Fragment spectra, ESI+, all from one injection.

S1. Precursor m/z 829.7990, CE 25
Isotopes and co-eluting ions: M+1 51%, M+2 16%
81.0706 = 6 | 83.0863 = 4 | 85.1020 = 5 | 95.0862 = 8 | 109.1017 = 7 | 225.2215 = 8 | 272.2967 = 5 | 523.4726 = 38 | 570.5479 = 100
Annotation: Small ions: 109.1017 C8H13+, 95.0862 C7H11+, 81.0706 C6H9+. It comes off at 16.4 min.

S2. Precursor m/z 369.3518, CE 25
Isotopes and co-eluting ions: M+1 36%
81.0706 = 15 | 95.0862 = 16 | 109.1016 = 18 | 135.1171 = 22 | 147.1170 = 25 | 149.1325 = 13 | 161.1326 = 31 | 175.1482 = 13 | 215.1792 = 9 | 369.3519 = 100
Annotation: Tentatively Cholesterol, CC(C)CCCC(C)C1CCC2C3CC=C4CC(O)CCC4(C)C3CCC12C (C27H46O, [M+H-H2O]+). Class: Steroids and steroid derivatives. It comes off at 16.4 min.
Possible structures for C27H46O [M+H-H2O]+ (probability): 54% Cholesterol, CC(C)CCCC(C)C1CCC2C3CC=C4CC(O)CCC4(C)C3CCC12C | 46% other
Peak formulas, by exact mass: 81.0706 = C6H9+ | 95.0862 = C7H11+ | 109.1016 = C8H13+ | 135.1171 = C10H15+ | 147.1170 = C11H15+ | 149.1325 = C11H17+ | 161.1326 = C12H17+ | 175.1482 = C13H19+ | 369.3519 = precursor

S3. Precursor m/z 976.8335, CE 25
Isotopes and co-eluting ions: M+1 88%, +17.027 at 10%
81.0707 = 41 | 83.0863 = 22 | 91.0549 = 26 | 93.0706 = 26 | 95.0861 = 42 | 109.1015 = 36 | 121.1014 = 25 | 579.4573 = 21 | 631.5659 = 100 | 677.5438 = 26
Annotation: Ion formula C63H110NO6+; adduct and structure open. Class: Glycerolipids. It comes off at 16.4 min.
Peak formulas, by exact mass: 81.0707 = C6H9+ | 83.0863 = C6H11+ | 91.0549 = C7H7+ | 93.0706 = C7H9+ | 95.0861 = C7H11+ | 109.1015 = C8H13+ | 121.1014 = C9H13+ | 677.5438 = C44H71NO4+•

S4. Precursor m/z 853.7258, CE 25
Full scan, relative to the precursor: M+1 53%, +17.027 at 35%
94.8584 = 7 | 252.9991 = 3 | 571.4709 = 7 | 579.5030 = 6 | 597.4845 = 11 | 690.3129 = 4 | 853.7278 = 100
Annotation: Ion formula C53H98NaO6+; adduct and structure open. This scan alone may not settle the call. It comes off at 16.5 min.

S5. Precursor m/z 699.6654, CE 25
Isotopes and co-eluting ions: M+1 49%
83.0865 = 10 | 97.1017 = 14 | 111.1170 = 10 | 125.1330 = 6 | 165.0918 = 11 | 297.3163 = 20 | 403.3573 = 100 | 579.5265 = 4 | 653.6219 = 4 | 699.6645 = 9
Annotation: Small ions: 125.1330 C9H17+, 111.1170 C8H15+, 97.1017 C7H13+, 83.0865 C6H11+. It comes off at 16.5 min.

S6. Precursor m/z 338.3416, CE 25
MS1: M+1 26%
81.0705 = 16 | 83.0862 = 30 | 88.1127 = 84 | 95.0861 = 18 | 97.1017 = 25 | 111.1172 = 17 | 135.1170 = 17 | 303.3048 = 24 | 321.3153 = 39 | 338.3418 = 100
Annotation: Ion C22H44NO+, likely [M+H]+ of C22H43NO; structure open. Class: Fatty Acyls. It comes off at 16.5 min.
Peak formulas, by exact mass: 81.0705 = C6H9+ | 83.0862 = C6H11+ | 88.1127 = C5H14N+ | 95.0861 = C7H11+ | 97.1017 = C7H13+ | 111.1172 = C8H15+ | 135.1170 = C10H15+ | 338.3418 = precursor

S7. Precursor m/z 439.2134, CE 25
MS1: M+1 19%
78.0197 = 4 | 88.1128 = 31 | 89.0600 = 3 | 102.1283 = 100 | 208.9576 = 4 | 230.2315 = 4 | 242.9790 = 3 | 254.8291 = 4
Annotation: Ranked ion formulas (unconfirmed): C27H27N4O2+ 0.26. Small ions: 102.1283 C6H16N+, 88.1128 C5H14N+. It comes off at 16.5 min.

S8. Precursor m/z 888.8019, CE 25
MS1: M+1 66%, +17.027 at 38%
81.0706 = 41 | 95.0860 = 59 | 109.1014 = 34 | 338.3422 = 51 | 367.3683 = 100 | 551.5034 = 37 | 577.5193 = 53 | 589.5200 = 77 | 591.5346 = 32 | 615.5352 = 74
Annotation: Ion formula C56H106NO6+; adduct and structure open. Class: Glycerolipids. It comes off at 16.6 min.
Peak formulas, by exact mass: 81.0706 = C6H9+ | 95.0860 = C7H11+ | 109.1014 = C8H13+ | 338.3422 = C22H44NO+ | 589.5200 = C38H69O4+

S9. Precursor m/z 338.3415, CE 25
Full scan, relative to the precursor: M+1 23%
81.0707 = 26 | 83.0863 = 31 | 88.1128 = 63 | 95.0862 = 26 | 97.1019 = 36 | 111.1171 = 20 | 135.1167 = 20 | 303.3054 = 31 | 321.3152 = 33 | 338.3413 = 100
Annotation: Neutral losses: H2O + NH3 to 303.3054. Small ions: 111.1171 C8H15+, 97.1019 C7H13+, 95.0862 C7H11+, 88.1128 C5H14N+, 83.0863 C6H11+, 81.0707 C6H9+. It comes off at 16.6 min.

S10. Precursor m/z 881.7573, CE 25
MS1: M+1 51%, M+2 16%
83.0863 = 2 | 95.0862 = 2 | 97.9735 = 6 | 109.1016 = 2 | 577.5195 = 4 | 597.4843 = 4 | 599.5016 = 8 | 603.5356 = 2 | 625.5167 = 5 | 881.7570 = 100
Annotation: Ion formula C55H102NaO6+; adduct and structure open. It comes off at 16.7 min.

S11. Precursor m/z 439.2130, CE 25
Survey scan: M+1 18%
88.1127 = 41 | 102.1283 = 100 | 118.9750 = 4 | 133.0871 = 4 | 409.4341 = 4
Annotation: Small ions: 102.1283 C6H16N+, 88.1127 C5H14N+. It comes off at 16.7 min.

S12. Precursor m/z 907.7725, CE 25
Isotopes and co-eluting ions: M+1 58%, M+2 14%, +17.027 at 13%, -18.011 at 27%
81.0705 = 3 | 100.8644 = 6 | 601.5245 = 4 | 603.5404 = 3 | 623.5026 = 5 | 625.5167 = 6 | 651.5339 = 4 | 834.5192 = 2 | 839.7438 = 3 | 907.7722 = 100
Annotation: Best ion formula, uncertain: C57H104NaO6+. It comes off at 16.7 min.

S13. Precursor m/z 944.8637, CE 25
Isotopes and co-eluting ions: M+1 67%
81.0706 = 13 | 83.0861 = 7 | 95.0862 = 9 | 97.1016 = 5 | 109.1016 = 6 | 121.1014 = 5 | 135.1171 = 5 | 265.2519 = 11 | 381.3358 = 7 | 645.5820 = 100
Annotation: Ion formula C60H114NO6+; adduct and structure open. It comes off at 16.8 min.

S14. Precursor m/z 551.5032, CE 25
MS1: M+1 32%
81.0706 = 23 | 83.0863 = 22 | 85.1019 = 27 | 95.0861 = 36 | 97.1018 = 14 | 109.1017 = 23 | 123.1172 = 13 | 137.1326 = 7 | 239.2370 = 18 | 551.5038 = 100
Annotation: Best ion formula, uncertain: C35H67O4+. Class: Glycerolipids. It comes off at 16.9 min.
Peak formulas, by exact mass: 81.0706 = C6H9+ | 83.0863 = C6H11+ | 85.1019 = C6H13+ | 95.0861 = C7H11+ | 97.1018 = C7H13+ | 109.1017 = C8H13+ | 123.1172 = C9H15+ | 137.1326 = C10H17+ | 551.5038 = precursor

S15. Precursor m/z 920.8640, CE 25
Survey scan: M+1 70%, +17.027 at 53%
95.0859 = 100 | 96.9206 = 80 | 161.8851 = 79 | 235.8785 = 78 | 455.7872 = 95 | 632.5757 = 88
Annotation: Best ion formula, uncertain: C58H114NO6+. It comes off at 16.9 min.

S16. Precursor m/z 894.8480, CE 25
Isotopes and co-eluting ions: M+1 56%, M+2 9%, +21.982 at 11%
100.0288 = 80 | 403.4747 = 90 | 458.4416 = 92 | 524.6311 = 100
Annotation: Best ion formula, uncertain: C56H112NO6+. Much of the strong signal is not assigned to this ion. It comes off at 16.9 min.

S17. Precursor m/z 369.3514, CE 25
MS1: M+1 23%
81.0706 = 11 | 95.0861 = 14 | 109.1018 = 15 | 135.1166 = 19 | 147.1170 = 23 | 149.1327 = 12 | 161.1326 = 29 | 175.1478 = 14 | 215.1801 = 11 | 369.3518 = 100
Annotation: Tentatively Cholesterol, CC(C)CCCC(C)C1CCC2C3CC=C4CC(O)CCC4(C)C3CCC12C (C27H46O, [M+H-H2O]+). Class: Steroids and steroid derivatives. It comes off at 16.9 min.
Possible structures for C27H46O [M+H-H2O]+ (probability): 54% Cholesterol, CC(C)CCCC(C)C1CCC2C3CC=C4CC(O)CCC4(C)C3CCC12C | 46% other
Peak formulas, by exact mass: 81.0706 = C6H9+ | 95.0861 = C7H11+ | 109.1018 = C8H13+ | 135.1166 = C10H15+ | 147.1170 = C11H15+ | 149.1327 = C11H17+ | 161.1326 = C12H17+ | 215.1801 = C16H23+ | 369.3518 = precursor

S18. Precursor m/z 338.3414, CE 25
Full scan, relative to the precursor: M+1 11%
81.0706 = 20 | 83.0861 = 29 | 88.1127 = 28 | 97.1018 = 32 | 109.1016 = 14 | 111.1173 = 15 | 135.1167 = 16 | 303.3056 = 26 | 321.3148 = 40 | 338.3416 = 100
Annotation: Ion formula C22H44NO+; adduct and structure open. Class: Fatty Acyls. Possibly formed in the source. It comes off at 16.9 min.
Peak formulas, by exact mass: 81.0706 = C6H9+ | 83.0861 = C6H11+ | 88.1127 = C5H14N+ | 97.1018 = C7H13+ | 109.1016 = C8H13+ | 111.1173 = C8H15+ | 135.1167 = C10H15+ | 303.3056 = C22H39+ (loss of H2O + NH3) | 338.3416 = precursor

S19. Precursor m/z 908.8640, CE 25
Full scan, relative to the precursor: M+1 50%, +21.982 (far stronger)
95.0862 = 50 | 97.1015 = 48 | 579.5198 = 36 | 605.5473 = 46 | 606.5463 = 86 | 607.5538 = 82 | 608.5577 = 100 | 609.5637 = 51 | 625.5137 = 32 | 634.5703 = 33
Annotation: Ion formula C57H114NO6+; adduct and structure open. It comes off at 16.9 min.

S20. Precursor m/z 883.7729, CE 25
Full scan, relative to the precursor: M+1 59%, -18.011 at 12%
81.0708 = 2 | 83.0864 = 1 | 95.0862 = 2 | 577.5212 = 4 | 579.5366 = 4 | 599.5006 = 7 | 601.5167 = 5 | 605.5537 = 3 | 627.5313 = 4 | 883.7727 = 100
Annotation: Ion formula C55H104NaO6+; adduct and structure open. Class: Glycerolipids. It comes off at 17.0 min.
Peak formulas, by exact mass: 81.0708 = C6H9+ | 83.0864 = C6H11+ | 95.0862 = C7H11+ | 605.5537 = C39H73O4+ | 883.7727 = precursor

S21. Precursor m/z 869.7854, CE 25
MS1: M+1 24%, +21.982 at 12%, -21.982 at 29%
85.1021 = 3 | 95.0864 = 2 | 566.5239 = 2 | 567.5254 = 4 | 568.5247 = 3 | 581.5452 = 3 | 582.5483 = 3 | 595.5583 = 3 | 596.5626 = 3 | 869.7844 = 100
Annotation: Small ions: 95.0864 C7H11+, 85.1021 C6H13+. It comes off at 17.0 min.

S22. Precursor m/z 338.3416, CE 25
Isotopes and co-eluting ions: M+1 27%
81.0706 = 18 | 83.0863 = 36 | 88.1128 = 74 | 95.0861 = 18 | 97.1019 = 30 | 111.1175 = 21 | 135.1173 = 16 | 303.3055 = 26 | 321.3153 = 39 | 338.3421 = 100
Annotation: Ion C22H44NO+, likely [M+H]+ of C22H43NO; structure open. Class: Fatty Acyls. It comes off at 17.0 min.
Peak formulas, by exact mass: 81.0706 = C6H9+ | 83.0863 = C6H11+ | 88.1128 = C5H14N+ | 95.0861 = C7H11+ | 97.1019 = C7H13+ | 111.1175 = C8H15+ | 135.1173 = C10H15+ | 303.3055 = C22H39+ (loss of H2O + NH3) | 338.3421 = precursor

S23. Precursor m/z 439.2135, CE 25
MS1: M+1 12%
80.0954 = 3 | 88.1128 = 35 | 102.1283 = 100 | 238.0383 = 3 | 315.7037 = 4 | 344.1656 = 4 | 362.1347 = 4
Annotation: Ranked ion formulas (unconfirmed): C27H27N4O2+ 0.26. Small ions: 102.1283 C6H16N+, 88.1128 C5H14N+. It comes off at 17.1 min.

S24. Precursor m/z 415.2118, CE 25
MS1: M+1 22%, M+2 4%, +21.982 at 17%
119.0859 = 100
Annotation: Best ion formula, uncertain: C24H31O6+. It comes off at 17.1 min.
Possible structures for C24H30O6 [M+H]+ (probability): 28% Dimethyldibenzylidene sorbitol, Cc1ccc(C2OC3COC(c4ccc(C)c(C)c4)OC3C(C(O)CO)O2)cc1C | 6% CCc1ccc(C2OC3COC(c4ccc(CC)cc4)OC3C(C(O)CO)O2)cc1 | 66% other
Peak formulas, by exact mass: 119.0859 = C9H11+

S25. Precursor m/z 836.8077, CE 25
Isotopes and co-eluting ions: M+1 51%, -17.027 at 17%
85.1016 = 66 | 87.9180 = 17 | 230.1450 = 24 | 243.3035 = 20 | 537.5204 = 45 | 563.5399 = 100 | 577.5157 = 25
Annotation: Ion formula C53H106NO5+; adduct and structure open. Another ion of the same compound would help confirm this. It comes off at 17.1 min.

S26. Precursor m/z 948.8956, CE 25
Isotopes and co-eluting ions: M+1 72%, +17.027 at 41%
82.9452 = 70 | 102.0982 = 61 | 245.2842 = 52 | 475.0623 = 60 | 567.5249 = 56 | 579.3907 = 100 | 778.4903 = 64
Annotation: Best ion formula, uncertain: C60H118NO6+. It comes off at 17.1 min.

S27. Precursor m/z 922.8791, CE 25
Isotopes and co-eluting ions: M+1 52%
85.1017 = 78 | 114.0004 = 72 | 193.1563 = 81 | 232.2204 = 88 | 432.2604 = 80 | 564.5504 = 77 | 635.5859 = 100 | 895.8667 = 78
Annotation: Best ion formula, uncertain: C58H116NO6+. Class: Glycerolipids. It comes off at 17.1 min.
Peak formulas, by exact mass: 85.1017 = C6H13+ | 232.2204 = C17H28+•

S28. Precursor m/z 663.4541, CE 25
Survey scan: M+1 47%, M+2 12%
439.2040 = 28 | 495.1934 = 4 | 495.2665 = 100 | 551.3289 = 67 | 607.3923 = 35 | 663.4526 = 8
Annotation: [M+H]+ of C42H63O4P, probably Tris(2,4-di-tert-butylphenyl)phosphate, CC(C)(C)c1ccc(OP(=O)(Oc2ccc(C(C)(C)C)cc2C(C)(C)C)Oc2ccc(C(C)(C)C)cc2C(C)(C)C)c(C(C)(C)C)c1. It comes off at 17.1 min.

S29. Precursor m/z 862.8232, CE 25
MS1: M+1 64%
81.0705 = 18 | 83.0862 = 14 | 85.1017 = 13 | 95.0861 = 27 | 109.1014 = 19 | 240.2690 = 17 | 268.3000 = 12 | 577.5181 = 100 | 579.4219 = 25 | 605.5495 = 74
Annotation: Ion formula C55H108NO5+; adduct and structure open. This scan alone may not settle the call. It comes off at 17.2 min.

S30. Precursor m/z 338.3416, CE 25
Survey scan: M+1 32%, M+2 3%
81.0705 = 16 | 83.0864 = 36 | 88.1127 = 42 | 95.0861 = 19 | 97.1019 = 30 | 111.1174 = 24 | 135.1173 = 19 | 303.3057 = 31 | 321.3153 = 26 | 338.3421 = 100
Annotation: Ion C22H44NO+, likely [M+H]+ of C22H43NO; structure open. Class: Fatty Acyls. It comes off at 17.2 min.
Peak formulas, by exact mass: 81.0705 = C6H9+ | 83.0864 = C6H11+ | 88.1127 = C5H14N+ | 95.0861 = C7H11+ | 97.1019 = C7H13+ | 111.1174 = C8H15+ | 135.1173 = C10H15+ | 303.3057 = C22H39+ (loss of H2O + NH3) | 338.3421 = precursor

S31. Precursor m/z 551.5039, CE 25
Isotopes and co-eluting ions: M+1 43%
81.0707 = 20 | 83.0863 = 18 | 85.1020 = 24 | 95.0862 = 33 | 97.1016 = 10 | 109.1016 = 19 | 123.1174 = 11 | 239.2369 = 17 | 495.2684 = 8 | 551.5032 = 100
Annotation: Ion formula C35H67O4+; adduct and structure open. Class: Glycerolipids. It comes off at 17.3 min.
Peak formulas, by exact mass: 81.0707 = C6H9+ | 83.0863 = C6H11+ | 85.1020 = C6H13+ | 95.0862 = C7H11+ | 97.1016 = C7H13+ | 109.1016 = C8H13+ | 123.1174 = C9H15+ | 551.5032 = precursor

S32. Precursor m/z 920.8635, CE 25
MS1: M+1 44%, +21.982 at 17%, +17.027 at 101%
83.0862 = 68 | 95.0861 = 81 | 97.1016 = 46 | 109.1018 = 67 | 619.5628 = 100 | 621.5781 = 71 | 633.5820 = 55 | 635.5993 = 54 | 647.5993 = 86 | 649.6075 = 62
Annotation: Ion formula C58H114NO6+; adduct and structure open. It comes off at 17.3 min.

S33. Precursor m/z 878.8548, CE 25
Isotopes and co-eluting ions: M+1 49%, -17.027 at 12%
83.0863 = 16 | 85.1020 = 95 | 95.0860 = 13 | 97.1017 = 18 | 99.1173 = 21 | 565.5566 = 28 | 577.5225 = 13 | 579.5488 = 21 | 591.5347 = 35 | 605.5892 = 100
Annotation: Best ion formula, uncertain: C56H112NO5+. It comes off at 17.3 min.
Peak formulas, by exact mass: 83.0863 = C6H11+ | 85.1020 = C6H13+ | 95.0860 = C7H11+ | 97.1017 = C7H13+ | 99.1173 = C7H15+ | 565.5566 = C37H73O3+ | 605.5892 = C40H77O3+

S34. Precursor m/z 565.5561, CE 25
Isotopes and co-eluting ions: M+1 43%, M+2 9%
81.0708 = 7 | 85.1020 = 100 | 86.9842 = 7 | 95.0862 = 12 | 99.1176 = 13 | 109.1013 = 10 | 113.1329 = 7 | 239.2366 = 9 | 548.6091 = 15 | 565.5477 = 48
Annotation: Best ion formula, uncertain: C37H73O3+. This scan alone may not settle the call. It comes off at 17.3 min.
Peak formulas, by exact mass: 81.0708 = C6H9+ | 85.1020 = C6H13+ | 95.0862 = C7H11+ | 99.1176 = C7H15+ | 109.1013 = C8H13+ | 113.1329 = C8H17+

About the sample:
Source: Homo sapiens
Mass spectrometer: Thermo Q Exactive Orbitrap
Material: renal cancer cells
Strain: RCC4
Genotype: STBD1 knockdown (shSTBD1)
Extract: methanol-chloroform lipid extraction
Method: positive ion mode
Medium: DMEM with 10% fetal bovine serum
Data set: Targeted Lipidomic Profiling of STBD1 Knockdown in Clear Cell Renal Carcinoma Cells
